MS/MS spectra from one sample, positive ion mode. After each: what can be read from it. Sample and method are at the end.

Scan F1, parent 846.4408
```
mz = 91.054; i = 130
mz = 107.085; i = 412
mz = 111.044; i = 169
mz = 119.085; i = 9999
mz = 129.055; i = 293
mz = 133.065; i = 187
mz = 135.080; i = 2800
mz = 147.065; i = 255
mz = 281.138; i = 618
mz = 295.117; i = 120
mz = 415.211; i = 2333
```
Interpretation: Tentatively Dimethyldibenzylidene sorbitol, Cc1ccc(C2OC3COC(c4ccc(C)c(C)c4)OC3C(C(O)CO)O2)cc1C or a related isomer (C24H30O6, [2M+NH4]+). Another ion of the same compound would help confirm this. RT 269 s.
Assigned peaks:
415.211 C24H31O6+
281.138 C15H21O5+
135.080 C9H11O+
119.085 C9H11+
107.085 C8H11+

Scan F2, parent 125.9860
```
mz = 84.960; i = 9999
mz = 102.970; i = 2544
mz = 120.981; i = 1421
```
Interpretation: Likely calcium adduct ion: CaC3H4NO2+. RT 271 s.

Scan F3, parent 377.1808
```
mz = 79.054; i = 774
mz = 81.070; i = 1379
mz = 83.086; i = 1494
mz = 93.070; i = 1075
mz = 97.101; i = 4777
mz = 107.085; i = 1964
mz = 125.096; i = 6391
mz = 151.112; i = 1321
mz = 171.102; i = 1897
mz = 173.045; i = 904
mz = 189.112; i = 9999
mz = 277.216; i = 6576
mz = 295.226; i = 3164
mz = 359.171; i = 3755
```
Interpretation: Neutral losses: H2O to 359.171. Fragments with one fitting formula: 171.102 C9H15O3+, 151.112 C10H15O+, 125.096 C8H13O+, 107.085 C8H11+, 97.101 C7H13+, 93.070 C7H9+, 83.086 C6H11+, 81.070 C6H9+, 79.054 C6H7+. Tentative formulas, best first: C18H33O4S2+ 0.09. RT 272 s.

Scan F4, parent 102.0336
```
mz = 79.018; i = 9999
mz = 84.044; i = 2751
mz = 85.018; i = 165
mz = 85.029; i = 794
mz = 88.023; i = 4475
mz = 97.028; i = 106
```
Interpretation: Not annotated. RT 272 s.

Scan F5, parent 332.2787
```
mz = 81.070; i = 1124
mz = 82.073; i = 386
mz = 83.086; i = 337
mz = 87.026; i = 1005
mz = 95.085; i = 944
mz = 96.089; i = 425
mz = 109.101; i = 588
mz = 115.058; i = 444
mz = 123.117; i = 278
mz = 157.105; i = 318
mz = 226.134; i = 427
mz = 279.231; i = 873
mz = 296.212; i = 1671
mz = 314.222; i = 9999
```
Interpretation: Composition C18H38NO4+; not identified further. This scan alone may not settle the call. Much of the strong signal is not assigned to this ion. RT 272 s.

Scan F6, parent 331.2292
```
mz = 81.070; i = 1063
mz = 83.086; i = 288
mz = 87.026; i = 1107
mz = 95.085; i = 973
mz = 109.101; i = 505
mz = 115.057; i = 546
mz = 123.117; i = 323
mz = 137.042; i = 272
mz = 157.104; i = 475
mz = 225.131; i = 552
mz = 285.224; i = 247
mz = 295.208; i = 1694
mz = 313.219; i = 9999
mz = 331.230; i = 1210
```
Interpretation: Likely formula C18H34O3S ([M+H]+, ion C18H35O3S+). RT 274 s.
Structure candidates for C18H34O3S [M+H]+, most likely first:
O=C(O)CCCCCCCC1CCC(CCCCCCO)S1 (in silico): 7%
8-[3-[(2R)-2-hydroxyoctyl]thiiran-2-yl]octanoic acid, CCCCCCC(O)CC1SC1CCCCCCCC(=O)O: 4%
none of these: 89%
Assigned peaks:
331.230 precursor
313.219 C18H33O2S+ loss of H2O
295.208 C18H31OS+ loss of 2 H2O
157.104 C9H17S+
115.057 C6H11S+
109.101 C8H13+
95.085 C7H11+
87.026 C4H7S+
81.070 C6H9+

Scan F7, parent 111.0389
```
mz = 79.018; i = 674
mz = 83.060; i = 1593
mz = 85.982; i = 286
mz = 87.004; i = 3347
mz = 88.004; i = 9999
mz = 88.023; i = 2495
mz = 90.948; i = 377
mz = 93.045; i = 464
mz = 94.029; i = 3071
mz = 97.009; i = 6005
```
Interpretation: Unknown. RT 276 s.

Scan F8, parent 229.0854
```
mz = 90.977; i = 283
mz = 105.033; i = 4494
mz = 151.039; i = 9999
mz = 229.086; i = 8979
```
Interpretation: Likely formula C14H12O3 ([M+H]+, ion C14H13O3+). Likely class: Benzene and substituted derivatives. RT 284 s.
Structure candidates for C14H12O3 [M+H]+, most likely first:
oxybenzone, COc1ccc(C(=O)c2ccccc2)c(O)c1: 44%
(2-hydroxy-5-methoxyphenyl)-phenylmethanone, COc1ccc(O)c(C(=O)c2ccccc2)c1: 4%
(4-hydroxy-3-methoxyphenyl)-phenylmethanone, COc1cc(C(=O)c2ccccc2)ccc1O: 4%
none of these: 48%
Assigned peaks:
229.086 precursor
151.039 C8H7O3+ loss of C6H6
105.033 C7H5O+

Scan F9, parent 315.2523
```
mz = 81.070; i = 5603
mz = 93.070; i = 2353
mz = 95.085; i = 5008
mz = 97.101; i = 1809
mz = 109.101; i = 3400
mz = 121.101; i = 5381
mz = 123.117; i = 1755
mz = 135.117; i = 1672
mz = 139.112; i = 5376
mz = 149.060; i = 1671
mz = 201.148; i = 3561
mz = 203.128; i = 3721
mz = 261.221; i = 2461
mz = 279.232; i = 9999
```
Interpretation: A weak lead: FA 18:1;O2, C18H34O4, [M+H]+. RT 286 s.
Assigned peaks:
279.232 C18H31O2+ loss of 2 H2O
261.221 C18H29O+ loss of 3 H2O
203.128 C10H19O4+
201.148 C11H21O3+
139.112 C9H15O+
135.117 C10H15+
123.117 C9H15+
121.101 C9H13+
109.101 C8H13+
97.101 C7H13+
95.085 C7H11+
93.070 C7H9+
81.070 C6H9+

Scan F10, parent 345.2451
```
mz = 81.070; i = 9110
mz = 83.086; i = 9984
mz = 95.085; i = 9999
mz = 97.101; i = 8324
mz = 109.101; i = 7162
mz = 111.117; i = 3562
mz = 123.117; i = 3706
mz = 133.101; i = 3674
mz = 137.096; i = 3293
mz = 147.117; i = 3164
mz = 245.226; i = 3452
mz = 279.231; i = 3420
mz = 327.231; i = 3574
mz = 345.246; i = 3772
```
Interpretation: Tentative formulas, best first: C19H37O3S+ 0.69. Assuming C19H37O3S+: peaks explained: 279.231 C18H31O2+, 245.226 C18H29+, 147.117 C11H15+, 137.096 C9H13O+, 133.101 C10H13+, 123.117 C9H15+, 111.117 C8H15+, 109.101 C8H13+, 97.101 C7H13+, 95.085 C7H11+, 83.086 C6H11+, 81.070 C6H9+. RT 286 s.

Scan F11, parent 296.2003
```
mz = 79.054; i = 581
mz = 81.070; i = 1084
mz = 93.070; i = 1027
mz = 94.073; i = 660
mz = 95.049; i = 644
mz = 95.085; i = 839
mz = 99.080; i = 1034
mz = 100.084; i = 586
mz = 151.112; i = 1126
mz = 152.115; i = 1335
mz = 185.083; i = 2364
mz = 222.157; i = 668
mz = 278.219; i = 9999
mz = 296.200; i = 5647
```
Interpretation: Composition C20H26NO+; not identified further. This scan alone may not settle the call. RT 289 s.

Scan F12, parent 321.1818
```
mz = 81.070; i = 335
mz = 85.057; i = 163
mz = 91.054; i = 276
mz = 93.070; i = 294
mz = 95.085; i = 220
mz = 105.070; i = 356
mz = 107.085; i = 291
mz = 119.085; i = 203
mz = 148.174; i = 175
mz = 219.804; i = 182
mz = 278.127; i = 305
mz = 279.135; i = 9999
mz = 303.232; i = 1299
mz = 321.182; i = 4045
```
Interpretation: Likely formula C18H20N6 ([M+H]+, ion C18H21N6+). This scan alone may not settle the call. RT 293 s.
Assigned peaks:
321.182 precursor
279.135 C15H15N6+ loss of C3H6

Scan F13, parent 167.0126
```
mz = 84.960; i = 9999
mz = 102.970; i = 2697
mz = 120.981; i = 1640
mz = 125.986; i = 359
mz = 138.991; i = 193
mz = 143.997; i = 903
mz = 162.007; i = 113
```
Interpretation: Reads as inorganic or metal-containing ion. RT 297 s.

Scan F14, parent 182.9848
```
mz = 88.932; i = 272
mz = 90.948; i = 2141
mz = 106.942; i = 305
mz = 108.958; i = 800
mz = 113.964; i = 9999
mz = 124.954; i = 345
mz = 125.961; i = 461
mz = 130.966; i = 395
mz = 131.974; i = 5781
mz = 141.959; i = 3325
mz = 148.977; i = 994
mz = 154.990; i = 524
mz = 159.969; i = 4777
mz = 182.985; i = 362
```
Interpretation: Likely iron adduct ion: FeC5H7N2O2+. RT 300 s.

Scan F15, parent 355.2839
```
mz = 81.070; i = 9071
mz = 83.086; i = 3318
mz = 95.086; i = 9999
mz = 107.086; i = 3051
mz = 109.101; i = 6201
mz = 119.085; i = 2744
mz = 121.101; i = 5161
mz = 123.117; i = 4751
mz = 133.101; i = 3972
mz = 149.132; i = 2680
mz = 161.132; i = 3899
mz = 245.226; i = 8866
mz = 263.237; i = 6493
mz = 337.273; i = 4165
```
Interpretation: Likely formula C21H38O4 ([M+H]+, ion C21H39O4+). RT 303 s.
Assigned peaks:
337.273 C21H37O3+ loss of H2O
263.237 C18H31O+ loss of C3H8O3
245.226 C18H29+
161.132 C12H17+
149.132 C11H17+
133.101 C10H13+
123.117 C9H15+
121.101 C9H13+
119.085 C9H11+
109.101 C8H13+
107.086 C8H11+
95.086 C7H11+
83.086 C6H11+
81.070 C6H9+

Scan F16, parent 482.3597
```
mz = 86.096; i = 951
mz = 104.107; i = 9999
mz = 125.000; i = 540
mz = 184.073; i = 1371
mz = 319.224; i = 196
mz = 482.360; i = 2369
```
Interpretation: Likely the lipid LPC O-16:0 (C24H52NO6P, [M+H]+). RT 309 s.
Assigned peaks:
482.360 precursor
184.073 C5H15NO4P+
125.000 C2H6O4P+
104.107 C5H14NO+
86.096 C5H12N+

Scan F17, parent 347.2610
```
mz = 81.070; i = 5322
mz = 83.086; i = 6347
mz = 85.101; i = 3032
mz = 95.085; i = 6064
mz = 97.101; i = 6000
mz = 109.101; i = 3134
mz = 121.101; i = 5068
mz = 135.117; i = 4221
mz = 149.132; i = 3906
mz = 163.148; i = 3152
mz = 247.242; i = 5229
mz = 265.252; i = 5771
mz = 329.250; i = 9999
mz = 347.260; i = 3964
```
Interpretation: Neutral losses: H2O to 329.250. Tentative formulas, best first: C19H39O3S+ 0.74. The first would be C19H38O3S as [M+H]+. Assuming C19H39O3S+: fragments: 329.250 C19H37O2S+, 265.252 C18H33O+, 247.242 C18H31+, 163.148 C12H19+, 149.132 C11H17+, 135.117 C10H15+, 121.101 C9H13+, 109.101 C8H13+, 97.101 C7H13+, 95.085 C7H11+, 85.101 C6H13+, 83.086 C6H11+, 81.070 C6H9+. RT 310 s.

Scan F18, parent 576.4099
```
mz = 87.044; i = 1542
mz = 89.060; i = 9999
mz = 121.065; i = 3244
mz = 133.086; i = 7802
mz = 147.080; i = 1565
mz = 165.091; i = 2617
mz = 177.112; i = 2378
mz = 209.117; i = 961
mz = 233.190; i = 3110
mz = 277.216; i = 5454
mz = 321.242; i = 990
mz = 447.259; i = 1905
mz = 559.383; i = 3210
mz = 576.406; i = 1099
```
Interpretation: Tentatively Anapoe-X-114, CC(C)(C)CC(C)(C)c1ccc(OCCOCCOCCOCCOCCOCCOCCOCCO)cc1 (C30H54O9, [M+NH4]+). RT 314 s.
Structure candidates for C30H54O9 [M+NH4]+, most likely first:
Anapoe-X-114, CC(C)(C)CC(C)(C)c1ccc(OCCOCCOCCOCCOCCOCCOCCOCCO)cc1: 53%
CCCCCCCCc1ccc(OCCOCCOCCOCCOCCOCCOCCOCCO)cc1: 11%
none of these: 36%
Assigned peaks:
576.406 precursor
559.383 C30H55O9+ loss of NH3
447.259 C22H39O9+
277.216 C18H29O2+
233.190 C16H25O+
209.117 C12H17O3+
177.112 C8H17O4+
165.091 C10H13O2+
147.080 C10H11O+
133.086 C6H13O3+
121.065 C8H9O+
89.060 C4H9O2+
87.044 C4H7O2+

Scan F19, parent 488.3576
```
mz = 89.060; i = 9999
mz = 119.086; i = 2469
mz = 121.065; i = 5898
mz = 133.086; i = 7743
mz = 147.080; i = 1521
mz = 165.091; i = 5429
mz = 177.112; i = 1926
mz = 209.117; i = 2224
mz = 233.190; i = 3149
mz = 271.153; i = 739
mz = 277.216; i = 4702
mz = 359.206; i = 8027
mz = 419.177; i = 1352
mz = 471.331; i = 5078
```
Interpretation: Likely CC(C)(C)CC(C)(C)c1ccc(OCCOCCOCCOCCOCCOCCO)cc1 (C26H46O7, [M+NH4]+). Likely class: Benzene and substituted derivatives. RT 315 s.
Structure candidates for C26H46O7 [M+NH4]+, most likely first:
CC(C)(C)CC(C)(C)c1ccc(OCCOCCOCCOCCOCCOCCO)cc1: 78%
none of these: 22%
Assigned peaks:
471.331 C26H47O7+ loss of NH3
359.206 C18H31O7+
271.153 C14H23O5+
233.190 C16H25O+
209.117 C12H17O3+
165.091 C10H13O2+
147.080 C10H11O+
121.065 C8H9O+
119.086 C9H11+

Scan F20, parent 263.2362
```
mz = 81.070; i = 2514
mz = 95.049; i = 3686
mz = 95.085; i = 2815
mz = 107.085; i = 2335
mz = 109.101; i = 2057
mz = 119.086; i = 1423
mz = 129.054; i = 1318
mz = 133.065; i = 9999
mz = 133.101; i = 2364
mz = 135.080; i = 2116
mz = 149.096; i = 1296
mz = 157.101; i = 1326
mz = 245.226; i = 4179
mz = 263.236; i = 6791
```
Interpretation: Composition C18H31O+; not identified further. Likely class: Fatty Acyls. RT 319 s.
Assigned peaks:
263.236 precursor
245.226 C18H29+ loss of H2O
149.096 C10H13O+
135.080 C9H11O+
133.101 C10H13+
119.086 C9H11+
109.101 C8H13+
107.085 C8H11+
95.085 C7H11+
95.049 C6H7O+
81.070 C6H9+

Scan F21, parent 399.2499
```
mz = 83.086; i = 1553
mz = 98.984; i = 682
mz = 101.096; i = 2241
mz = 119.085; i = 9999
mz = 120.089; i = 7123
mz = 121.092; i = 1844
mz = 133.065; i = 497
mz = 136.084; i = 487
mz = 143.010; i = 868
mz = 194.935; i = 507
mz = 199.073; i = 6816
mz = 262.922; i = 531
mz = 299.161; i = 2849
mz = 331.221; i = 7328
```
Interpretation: Likely Tri(butoxyethyl)phosphate, CCCCOCCOP(=O)(OCCOCCCC)OCCOCCCC (C18H39O7P, [M+H]+). RT 320 s.
Structure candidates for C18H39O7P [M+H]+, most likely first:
Tri(butoxyethyl)phosphate, CCCCOCCOP(=O)(OCCOCCCC)OCCOCCCC: 90%
none of these: 10%
Assigned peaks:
299.161 C12H28O6P+
199.073 C6H16O5P+
143.010 C2H8O5P+
133.065 C9H9O+
119.085 C9H11+
101.096 C6H13O+
98.984 H4O4P+
83.086 C6H11+

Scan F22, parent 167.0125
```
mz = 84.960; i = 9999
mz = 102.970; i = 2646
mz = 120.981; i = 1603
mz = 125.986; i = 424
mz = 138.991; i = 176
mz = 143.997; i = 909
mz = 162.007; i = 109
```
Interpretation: Reads as inorganic or metal-containing ion. RT 322 s.

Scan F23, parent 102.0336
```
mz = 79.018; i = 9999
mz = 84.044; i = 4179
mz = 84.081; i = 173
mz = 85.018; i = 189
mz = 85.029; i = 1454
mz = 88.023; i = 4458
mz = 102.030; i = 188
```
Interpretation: Not annotated. RT 322 s.

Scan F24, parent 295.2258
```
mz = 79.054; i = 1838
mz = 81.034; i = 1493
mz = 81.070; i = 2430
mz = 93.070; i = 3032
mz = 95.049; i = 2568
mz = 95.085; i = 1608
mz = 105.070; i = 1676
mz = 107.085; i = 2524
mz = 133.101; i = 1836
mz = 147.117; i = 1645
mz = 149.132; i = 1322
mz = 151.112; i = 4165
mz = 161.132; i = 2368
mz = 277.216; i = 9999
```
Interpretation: A weak lead: FA 18:3;O, C18H30O3, [M+H]+. RT 323 s.
Assigned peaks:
277.216 C18H29O2+ loss of H2O
161.132 C12H17+
151.112 C10H15O+
149.132 C11H17+
147.117 C11H15+
133.101 C10H13+
107.085 C8H11+
105.070 C8H9+
95.085 C7H11+
95.049 C6H7O+
93.070 C7H9+
81.070 C6H9+
81.034 C5H5O+
79.054 C6H7+

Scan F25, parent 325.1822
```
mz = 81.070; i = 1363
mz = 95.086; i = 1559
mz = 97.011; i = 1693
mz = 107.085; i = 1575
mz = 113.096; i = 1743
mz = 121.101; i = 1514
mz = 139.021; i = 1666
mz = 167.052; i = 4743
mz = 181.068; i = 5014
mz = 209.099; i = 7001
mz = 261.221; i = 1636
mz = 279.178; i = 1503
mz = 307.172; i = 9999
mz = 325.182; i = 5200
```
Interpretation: Likely formula C18H28O3S ([M+H]+, ion C18H29O3S+). RT 323 s.
Assigned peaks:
325.182 precursor
307.172 C18H27O2S+ loss of H2O
279.178 C17H27OS+ loss of CH2O2
261.221 C18H29O+ loss of O2S
209.099 C12H17OS+
181.068 C10H13OS+
167.052 C9H11OS+
139.021 C7H7OS+
121.101 C9H13+
113.096 C7H13O+
107.085 C8H11+
97.011 C5H5S+
95.086 C7H11+
81.070 C6H9+

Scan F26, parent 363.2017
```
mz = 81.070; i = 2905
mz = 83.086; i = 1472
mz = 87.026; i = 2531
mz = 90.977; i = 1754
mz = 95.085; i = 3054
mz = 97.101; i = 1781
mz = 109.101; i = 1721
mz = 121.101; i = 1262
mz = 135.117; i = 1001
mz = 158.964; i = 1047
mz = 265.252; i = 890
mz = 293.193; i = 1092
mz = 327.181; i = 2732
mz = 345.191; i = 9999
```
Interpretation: Neutral losses: H2O to 345.191, 2 H2O to 327.181. Tentative formulas, best first: C17H31O8+ 0.51; C18H27N4O4+ 0.42. The first would be C17H30O8 as [M+H]+. Assuming C17H31O8+: fragment formulas: 345.191 C17H29O7+, 327.181 C17H27O6+, 135.117 C10H15+, 121.101 C9H13+, 109.101 C8H13+, 97.101 C7H13+, 95.085 C7H11+, 83.086 C6H11+, 81.070 C6H9+. RT 326 s.

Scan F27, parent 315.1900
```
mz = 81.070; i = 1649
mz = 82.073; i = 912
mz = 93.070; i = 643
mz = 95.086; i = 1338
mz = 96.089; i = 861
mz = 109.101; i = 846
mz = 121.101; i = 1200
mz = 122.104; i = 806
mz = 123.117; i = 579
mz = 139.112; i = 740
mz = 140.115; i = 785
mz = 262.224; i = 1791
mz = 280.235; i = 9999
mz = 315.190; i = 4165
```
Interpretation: Ion formula probably C18H24N3O2+. What was isolated is the M+1 isotope of that ion. RT 328 s.

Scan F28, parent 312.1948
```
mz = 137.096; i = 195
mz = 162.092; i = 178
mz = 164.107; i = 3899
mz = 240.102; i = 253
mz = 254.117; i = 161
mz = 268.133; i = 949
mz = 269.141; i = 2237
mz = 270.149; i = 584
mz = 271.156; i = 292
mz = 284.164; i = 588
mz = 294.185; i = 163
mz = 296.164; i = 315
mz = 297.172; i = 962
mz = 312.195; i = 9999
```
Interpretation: Tentatively CC1=CC(=O)C(C(C)C)=CC1=Nc1cc(C(C)C)c(O)cc1C or a related isomer (C20H25NO2, [M+H]+). RT 329 s.
Structure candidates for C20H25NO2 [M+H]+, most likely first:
CC1=CC(=O)C(C(C)C)=CC1=Nc1cc(C(C)C)c(O)cc1C: 41%
none of these: 59%
Assigned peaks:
312.195 precursor
297.172 C19H23NO2+•
296.164 C19H22NO2+ loss of CH4
294.185 C20H24NO+ loss of H2O
284.164 C18H22NO2+ loss of C2H4
270.149 C17H20NO2+ loss of C3H6
269.141 C17H19NO2+•
268.133 C17H18NO2+ loss of C3H8
254.117 C16H16NO2+ loss of C4H10
240.102 C15H14NO2+ loss of C5H12
164.107 C10H14NO+
162.092 C10H12NO+
137.096 C9H13O+

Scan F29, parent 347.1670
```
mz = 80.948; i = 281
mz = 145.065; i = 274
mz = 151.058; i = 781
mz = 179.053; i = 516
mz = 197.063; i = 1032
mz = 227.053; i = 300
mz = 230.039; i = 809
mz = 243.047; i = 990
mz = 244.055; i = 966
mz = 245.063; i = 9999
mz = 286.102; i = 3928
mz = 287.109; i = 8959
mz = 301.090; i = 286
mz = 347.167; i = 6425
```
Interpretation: Tentative formulas, best first: C20H27O3S+ 0.50. RT 333 s.

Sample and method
Sample origin: Homo sapiens
Acquired on: Q Exactive
Sample metadata: clinical group: no disease reported; material: tooth powder; extract: methanol-water (1:1); method: C18 reverse phase, ESI positive, Q Exactive
Title: phase2 1000 teeth
